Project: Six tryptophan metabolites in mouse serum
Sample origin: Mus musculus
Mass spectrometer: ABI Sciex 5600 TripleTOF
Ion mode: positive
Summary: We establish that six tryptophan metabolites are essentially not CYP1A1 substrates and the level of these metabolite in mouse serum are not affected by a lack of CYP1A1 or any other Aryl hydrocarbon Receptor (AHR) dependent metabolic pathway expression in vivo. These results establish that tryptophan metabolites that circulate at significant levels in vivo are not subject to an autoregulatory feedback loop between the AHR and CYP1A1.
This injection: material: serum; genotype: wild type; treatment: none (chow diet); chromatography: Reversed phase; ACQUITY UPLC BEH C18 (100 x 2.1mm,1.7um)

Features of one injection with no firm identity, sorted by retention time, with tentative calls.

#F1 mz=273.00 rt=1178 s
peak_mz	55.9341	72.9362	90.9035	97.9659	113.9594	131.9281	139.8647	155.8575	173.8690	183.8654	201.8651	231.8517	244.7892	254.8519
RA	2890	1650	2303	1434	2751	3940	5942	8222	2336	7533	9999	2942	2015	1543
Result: Likely inorganic or metal-containing ion. Estimated probability 0.80.

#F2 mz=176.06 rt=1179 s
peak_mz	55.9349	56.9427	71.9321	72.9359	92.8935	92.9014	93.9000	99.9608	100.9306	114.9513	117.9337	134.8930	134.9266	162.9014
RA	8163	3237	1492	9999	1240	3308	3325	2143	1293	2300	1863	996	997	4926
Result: Likely inorganic or metal-containing ion. Estimated probability 0.80.

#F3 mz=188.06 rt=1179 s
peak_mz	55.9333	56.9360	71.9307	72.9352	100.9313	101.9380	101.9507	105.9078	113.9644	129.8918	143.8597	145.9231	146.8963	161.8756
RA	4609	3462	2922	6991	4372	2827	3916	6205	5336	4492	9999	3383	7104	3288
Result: Likely inorganic or metal-containing ion. This scan alone may not settle the call. Estimated probability 0.78.

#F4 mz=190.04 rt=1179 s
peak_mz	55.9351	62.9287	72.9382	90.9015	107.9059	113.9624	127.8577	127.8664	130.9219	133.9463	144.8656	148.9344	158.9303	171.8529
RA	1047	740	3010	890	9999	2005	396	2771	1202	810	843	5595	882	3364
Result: Likely inorganic or metal-containing ion. Estimated probability 0.80.

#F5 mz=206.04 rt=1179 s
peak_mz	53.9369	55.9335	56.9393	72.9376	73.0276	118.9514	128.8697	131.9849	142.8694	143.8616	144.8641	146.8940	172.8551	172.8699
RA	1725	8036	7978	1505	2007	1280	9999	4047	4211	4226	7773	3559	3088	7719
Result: Likely inorganic or metal-containing ion. This scan alone may not settle the call. Estimated probability 0.78.

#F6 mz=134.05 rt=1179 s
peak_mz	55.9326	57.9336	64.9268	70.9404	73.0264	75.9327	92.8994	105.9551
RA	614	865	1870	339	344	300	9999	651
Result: Likely inorganic or metal-containing ion. Estimated probability 0.80.

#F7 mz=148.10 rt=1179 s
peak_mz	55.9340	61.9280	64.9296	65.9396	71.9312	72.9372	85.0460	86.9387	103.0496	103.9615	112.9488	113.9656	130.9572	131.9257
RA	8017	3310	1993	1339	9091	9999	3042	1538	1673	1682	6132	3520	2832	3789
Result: Likely inorganic or metal-containing ion. This scan alone may not settle the call. Estimated probability 0.78.

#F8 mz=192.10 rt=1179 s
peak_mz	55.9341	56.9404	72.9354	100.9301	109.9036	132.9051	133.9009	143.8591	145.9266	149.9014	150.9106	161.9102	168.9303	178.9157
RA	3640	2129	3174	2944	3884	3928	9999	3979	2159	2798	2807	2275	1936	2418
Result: Likely inorganic or metal-containing ion. Estimated probability 0.80.
